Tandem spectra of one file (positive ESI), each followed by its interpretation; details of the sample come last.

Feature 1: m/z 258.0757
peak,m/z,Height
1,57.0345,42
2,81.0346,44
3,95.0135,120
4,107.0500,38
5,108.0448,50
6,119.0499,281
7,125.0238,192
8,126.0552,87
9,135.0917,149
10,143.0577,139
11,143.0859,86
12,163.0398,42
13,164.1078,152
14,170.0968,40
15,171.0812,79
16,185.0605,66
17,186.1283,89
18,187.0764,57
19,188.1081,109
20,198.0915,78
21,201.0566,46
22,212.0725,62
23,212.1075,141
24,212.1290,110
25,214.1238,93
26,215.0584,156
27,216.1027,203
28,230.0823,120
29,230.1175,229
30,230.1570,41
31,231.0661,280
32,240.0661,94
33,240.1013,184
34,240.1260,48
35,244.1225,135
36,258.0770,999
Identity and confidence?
Best ion formula, uncertain: C14H12NO4+. tR 10.2 min.
Annotated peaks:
- m/z 258.0770 precursor
- m/z 240.0661 C14H10NO3+ loss of H2O
- m/z 231.0661 C13H11O4+ loss of HCN
- m/z 230.0823 C13H12NO3+ loss of CO
- m/z 215.0584 C12H9NO3+•
- m/z 212.0725 C13H10NO2+ loss of CH2O2
- m/z 187.0764 C12H11O2+ loss of C2HNO2
- m/z 185.0605 C12H9O2+ loss of C2H3NO2
- m/z 171.0812 C12H11O+ loss of C2HNO3
- m/z 170.0968 C12H12N+ loss of C2O4
- m/z 163.0398 C9H7O3+ loss of C5H5NO
- m/z 143.0859 C11H11+ loss of C3HNO4
- m/z 126.0552 C6H8NO2+ loss of C8H4O2
- m/z 125.0238 C6H5O3+ loss of C8H7NO
- m/z 119.0499 C8H7O+ loss of C6H5NO3
- m/z 108.0448 C6H6NO+ loss of C8H6O3
- m/z 107.0500 C7H7O+ loss of C7H5NO3
- m/z 95.0135 C5H3O2+ loss of C9H9NO2
- m/z 81.0346 C5H5O+ loss of C9H7NO3
- m/z 57.0345 C3H5O+

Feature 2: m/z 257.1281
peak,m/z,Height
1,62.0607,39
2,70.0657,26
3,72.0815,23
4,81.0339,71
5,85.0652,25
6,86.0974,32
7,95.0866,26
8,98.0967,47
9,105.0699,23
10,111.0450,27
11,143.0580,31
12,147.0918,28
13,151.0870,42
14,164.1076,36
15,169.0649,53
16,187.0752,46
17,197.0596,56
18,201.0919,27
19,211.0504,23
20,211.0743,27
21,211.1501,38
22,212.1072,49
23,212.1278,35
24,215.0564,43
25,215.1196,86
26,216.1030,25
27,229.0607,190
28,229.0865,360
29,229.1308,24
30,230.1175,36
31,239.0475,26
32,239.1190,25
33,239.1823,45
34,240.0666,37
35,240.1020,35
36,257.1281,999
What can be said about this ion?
Likely metal adduct ion. tR 10.2 min.

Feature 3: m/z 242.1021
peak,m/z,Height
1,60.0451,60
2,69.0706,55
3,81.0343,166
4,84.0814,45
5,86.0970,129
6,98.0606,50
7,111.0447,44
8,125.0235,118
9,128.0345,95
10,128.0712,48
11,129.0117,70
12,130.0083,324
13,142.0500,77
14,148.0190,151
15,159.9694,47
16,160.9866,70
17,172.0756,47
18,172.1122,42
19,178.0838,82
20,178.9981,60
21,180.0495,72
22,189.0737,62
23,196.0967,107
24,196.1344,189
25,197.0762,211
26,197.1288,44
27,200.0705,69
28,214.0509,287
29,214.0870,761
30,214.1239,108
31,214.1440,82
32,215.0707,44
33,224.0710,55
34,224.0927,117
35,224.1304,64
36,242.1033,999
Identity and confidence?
Best ion formula, uncertain: C11H16NO5+. This ion alone may not settle the call. tR 10.2 min.

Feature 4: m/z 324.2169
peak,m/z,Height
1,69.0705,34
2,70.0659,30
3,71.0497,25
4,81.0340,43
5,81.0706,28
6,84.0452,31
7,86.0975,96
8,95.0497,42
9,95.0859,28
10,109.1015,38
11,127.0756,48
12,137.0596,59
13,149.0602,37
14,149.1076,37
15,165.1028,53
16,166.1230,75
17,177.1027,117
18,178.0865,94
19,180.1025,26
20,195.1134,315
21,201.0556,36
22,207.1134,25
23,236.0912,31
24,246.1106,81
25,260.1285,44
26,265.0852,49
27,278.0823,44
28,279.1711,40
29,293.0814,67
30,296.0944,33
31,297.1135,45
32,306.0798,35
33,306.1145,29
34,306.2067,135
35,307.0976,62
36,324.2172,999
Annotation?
Best ion formula, uncertain: C18H30NO4+. This spectrum alone may not be enough to confirm it. tR 10.2 min.

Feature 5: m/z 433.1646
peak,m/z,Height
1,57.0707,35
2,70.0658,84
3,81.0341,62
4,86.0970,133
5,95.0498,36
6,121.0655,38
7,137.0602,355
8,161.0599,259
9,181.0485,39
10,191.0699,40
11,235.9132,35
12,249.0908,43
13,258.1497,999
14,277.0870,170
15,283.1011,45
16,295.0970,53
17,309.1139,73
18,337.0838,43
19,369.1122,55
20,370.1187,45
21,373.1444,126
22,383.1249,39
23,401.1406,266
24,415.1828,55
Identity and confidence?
Mass differences fit CH4O to 401.1406, C2H4O2 to 373.1444. Fragments with one fitting formula: 86.0970 C5H12N+, 81.0341 C5H5O+, 70.0658 C4H8N+. tR 10.2 min.

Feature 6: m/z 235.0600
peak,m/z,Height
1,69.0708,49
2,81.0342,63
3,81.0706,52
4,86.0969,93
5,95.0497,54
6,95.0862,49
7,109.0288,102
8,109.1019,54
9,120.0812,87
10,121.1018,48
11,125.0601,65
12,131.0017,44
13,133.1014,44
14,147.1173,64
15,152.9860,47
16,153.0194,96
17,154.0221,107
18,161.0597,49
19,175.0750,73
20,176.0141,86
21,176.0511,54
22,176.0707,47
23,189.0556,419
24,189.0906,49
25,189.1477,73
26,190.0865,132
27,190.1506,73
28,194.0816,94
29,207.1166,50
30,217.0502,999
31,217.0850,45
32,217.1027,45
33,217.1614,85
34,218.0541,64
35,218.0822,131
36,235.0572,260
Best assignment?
Ion C12H11O5+, likely [M+H]+ of C12H10O5; structure open. tR 10.2 min.
Annotated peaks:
- m/z 217.0502 C12H9O4+ loss of H2O
- m/z 189.0556 C11H9O3+ loss of CH2O2
- m/z 161.0597 C10H9O2+ loss of C2H2O3
- m/z 153.0194 C7H5O4+ loss of C5H6O
- m/z 109.0288 C6H5O2+ loss of C6H6O3
- m/z 95.0497 C6H7O+ loss of C6H4O4
- m/z 81.0342 C5H5O+ loss of C7H6O4

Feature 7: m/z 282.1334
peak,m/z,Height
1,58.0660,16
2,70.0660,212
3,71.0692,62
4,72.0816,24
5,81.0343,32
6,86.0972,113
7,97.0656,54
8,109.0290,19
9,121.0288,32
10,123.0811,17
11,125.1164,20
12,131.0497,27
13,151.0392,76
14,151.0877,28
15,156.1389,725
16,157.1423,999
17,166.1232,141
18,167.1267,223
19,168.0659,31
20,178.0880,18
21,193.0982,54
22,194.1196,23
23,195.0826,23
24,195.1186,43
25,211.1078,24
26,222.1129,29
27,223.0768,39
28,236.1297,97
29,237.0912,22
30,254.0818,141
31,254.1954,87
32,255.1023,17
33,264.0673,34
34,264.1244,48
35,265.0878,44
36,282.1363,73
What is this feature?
Best ion formula, uncertain: C14H20NO5+. tR 10.2 min.

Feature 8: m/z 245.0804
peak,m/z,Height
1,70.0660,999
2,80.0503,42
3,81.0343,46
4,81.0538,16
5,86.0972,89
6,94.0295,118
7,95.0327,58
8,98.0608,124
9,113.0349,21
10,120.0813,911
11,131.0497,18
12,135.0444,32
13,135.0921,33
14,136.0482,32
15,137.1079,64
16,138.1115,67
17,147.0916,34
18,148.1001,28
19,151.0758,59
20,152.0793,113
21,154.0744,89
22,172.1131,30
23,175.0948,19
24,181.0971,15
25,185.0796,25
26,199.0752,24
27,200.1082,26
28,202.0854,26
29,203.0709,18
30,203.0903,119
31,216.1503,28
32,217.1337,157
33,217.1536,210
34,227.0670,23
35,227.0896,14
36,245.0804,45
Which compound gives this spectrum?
Fragments with one fitting formula: 137.1079 C8H13N2+, 98.0608 C5H8NO+, 94.0295 C5H4NO+, 86.0972 C5H12N+, 70.0660 C4H8N+. Commonly read as 70.0660 (proline immonium), though other structures fit. tR 10.2 min.

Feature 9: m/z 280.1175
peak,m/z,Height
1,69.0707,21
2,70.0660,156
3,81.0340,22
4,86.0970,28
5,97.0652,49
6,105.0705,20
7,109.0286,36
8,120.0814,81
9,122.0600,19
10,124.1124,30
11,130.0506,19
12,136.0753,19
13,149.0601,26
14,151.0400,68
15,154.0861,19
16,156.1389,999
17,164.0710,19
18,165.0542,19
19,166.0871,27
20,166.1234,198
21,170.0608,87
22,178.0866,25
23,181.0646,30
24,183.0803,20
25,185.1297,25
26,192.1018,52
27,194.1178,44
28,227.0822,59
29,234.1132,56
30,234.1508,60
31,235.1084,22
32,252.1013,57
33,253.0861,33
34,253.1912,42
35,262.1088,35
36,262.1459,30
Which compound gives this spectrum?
Ion C14H18NO5+, likely [M+H]+ of C14H17NO5; structure open. tR 10.2 min.

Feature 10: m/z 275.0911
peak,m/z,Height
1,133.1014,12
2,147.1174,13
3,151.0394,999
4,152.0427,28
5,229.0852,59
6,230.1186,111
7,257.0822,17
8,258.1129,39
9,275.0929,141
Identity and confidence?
Ion C15H15O5+, likely [M+H]+ of C15H14O5; structure open. tR 10.2 min.
Annotated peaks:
- m/z 275.0929 precursor
- m/z 151.0394 C8H7O3+ loss of C7H8O2

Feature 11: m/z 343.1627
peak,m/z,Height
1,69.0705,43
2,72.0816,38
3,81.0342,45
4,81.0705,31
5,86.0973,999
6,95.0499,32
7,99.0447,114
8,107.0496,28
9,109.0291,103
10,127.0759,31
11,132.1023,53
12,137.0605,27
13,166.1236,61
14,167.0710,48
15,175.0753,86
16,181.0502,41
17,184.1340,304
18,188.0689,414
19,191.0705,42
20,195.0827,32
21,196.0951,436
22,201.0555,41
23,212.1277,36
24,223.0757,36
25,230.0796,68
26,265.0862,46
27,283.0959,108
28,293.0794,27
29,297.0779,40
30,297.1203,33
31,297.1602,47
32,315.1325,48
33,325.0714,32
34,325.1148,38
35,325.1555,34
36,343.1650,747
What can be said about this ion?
Fragments with one fitting formula: 166.1236 C10H16NO+, 132.1023 C6H14NO2+, 109.0291 C6H5O2+, 99.0447 C5H7O2+, 86.0973 C5H12N+. Commonly read as 86.0973 (leucine or isoleucine immonium), though other structures fit. Ranked ion formulas (unconfirmed): C17H24N2NaO4+ (89% of fragment height). tR 10.2 min.

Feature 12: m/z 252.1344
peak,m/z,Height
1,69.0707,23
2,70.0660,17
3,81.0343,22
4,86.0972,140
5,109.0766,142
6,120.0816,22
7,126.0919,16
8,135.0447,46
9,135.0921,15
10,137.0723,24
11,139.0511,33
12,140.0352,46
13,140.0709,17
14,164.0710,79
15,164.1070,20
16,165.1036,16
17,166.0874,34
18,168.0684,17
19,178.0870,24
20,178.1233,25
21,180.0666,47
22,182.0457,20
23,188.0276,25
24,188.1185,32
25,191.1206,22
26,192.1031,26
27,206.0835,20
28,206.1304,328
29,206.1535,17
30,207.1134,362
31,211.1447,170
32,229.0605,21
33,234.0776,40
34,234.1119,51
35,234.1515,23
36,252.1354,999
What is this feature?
Ion C12H18N3O3+, likely [M+H]+ of C12H17N3O3; structure open. tR 10.2 min.
Annotated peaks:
- m/z 252.1354 precursor
- m/z 207.1134 C11H15N2O2+ loss of CH3NO
- m/z 206.1304 C11H16N3O+ loss of CH2O2
- m/z 192.1031 C11H14NO2+ loss of CH4N2O
- m/z 188.1185 C11H14N3+ loss of CH2O2 + H2O
- m/z 180.0666 C9H10NO3+ loss of C3H8N2
- m/z 178.1233 C11H16NO+ loss of CH2N2O2
- m/z 178.0870 C10H12NO2+ loss of C2H6N2O
- m/z 166.0874 C9H12NO2+ loss of C3H6N2O
- m/z 165.1036 C9H13N2O+ loss of C3H5NO2
- m/z 164.1070 C10H14NO+ loss of C2H4N2O2
- m/z 164.0710 C9H10NO2+ loss of C3H8N2O
- m/z 140.0709 C7H10NO2+ loss of C5H8N2O
- m/z 140.0352 C6H6NO3+ loss of C6H12N2
- m/z 139.0511 C6H7N2O2+ loss of C6H11NO
- m/z 137.0723 C7H9N2O+ loss of C5H9NO2
- m/z 135.0921 C8H11N2+ loss of C4H7NO3
- m/z 135.0447 C8H7O2+ loss of C4H11N3O
- m/z 126.0919 C7H12NO+ loss of C5H6N2O2
- m/z 120.0816 C8H10N+ loss of C4H8N2O3
- m/z 109.0766 C6H9N2+ loss of C6H9NO3
- m/z 86.0972 C5H12N+ loss of C7H6N2O3
- m/z 81.0343 C5H5O+ loss of C7H13N3O2
- m/z 70.0660 C4H8N+ loss of C8H10N2O3
- m/z 69.0707 C5H9+ loss of C7H9N3O3

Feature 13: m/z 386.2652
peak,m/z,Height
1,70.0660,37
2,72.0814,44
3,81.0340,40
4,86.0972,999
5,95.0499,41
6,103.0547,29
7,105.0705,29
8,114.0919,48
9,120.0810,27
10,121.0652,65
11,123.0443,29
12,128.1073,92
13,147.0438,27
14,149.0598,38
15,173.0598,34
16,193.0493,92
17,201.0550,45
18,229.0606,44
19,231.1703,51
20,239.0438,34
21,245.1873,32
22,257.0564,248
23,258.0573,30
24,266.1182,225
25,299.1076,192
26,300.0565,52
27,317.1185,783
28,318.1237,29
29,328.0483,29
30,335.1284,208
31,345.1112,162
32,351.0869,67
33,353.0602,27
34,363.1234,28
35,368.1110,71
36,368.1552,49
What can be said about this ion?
Ion C19H36N3O5+, likely [M+H]+ of C19H35N3O5; structure open. Much of the strong signal is not assigned to this ion. tR 10.2 min.

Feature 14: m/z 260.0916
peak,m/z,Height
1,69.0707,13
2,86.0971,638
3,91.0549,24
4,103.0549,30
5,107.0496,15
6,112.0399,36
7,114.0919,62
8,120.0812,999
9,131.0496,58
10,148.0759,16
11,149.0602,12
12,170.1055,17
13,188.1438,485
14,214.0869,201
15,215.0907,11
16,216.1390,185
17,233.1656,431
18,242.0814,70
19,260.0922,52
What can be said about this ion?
Ion C14H14NO4+, likely [M+H]+ of C14H13NO4; structure open. tR 10.2 min.

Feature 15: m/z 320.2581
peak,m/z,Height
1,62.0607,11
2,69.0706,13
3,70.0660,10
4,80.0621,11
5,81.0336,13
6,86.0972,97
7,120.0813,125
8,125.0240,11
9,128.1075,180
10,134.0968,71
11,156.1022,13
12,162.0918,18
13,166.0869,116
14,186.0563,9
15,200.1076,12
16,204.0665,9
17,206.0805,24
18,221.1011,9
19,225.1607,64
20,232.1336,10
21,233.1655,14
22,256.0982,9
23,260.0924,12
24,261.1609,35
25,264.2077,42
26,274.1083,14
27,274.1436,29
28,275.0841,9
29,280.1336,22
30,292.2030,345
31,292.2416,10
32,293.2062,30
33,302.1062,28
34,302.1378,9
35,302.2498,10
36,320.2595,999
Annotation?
Ion C20H34NO2+, likely [M+H]+ of C20H33NO2; structure open. tR 10.2 min.
Annotated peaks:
- m/z 320.2595 precursor
- m/z 166.0869 C9H12NO2+ loss of C11H22
- m/z 162.0918 C10H12NO+ loss of C10H22O
- m/z 134.0968 C9H12N+ loss of C11H22O2
- m/z 128.1075 C7H14NO+ loss of C13H20O
- m/z 120.0813 C8H10N+
- m/z 86.0972 C5H12N+

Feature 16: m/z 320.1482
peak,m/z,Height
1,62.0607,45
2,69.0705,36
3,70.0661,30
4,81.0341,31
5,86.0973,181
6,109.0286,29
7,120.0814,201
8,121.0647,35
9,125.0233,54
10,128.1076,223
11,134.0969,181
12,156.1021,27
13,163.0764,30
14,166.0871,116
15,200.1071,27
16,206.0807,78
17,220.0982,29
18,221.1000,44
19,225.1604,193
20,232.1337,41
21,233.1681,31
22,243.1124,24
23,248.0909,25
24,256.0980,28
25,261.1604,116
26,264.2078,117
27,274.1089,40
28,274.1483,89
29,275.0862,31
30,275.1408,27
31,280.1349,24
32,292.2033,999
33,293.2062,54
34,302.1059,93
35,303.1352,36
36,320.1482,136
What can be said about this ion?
Fragments with one fitting formula: 134.0969 C9H12N+, 128.1076 C7H14NO+, 120.0814 C8H10N+, 86.0973 C5H12N+. Commonly read as 120.0814 (phenylalanine immonium), 86.0973 (leucine or isoleucine immonium), though other structures fit. tR 10.2 min.

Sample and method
Source given for the study: cereal vinegar sediment (food)
Mass spectrometer: Q Exactive HF-X
Preparation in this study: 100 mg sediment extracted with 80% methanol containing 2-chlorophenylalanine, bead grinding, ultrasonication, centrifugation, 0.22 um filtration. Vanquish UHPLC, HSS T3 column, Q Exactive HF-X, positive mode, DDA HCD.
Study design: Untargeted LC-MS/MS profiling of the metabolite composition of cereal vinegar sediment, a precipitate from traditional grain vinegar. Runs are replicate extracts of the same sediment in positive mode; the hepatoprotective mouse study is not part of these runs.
Method: positive mode, HSS T3, Q Exactive HF-X
Extract: 80% methanol
Material: cereal vinegar sediment
Study: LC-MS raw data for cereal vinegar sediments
Tags: cereal vinegar sediment, LC-MS
Accession: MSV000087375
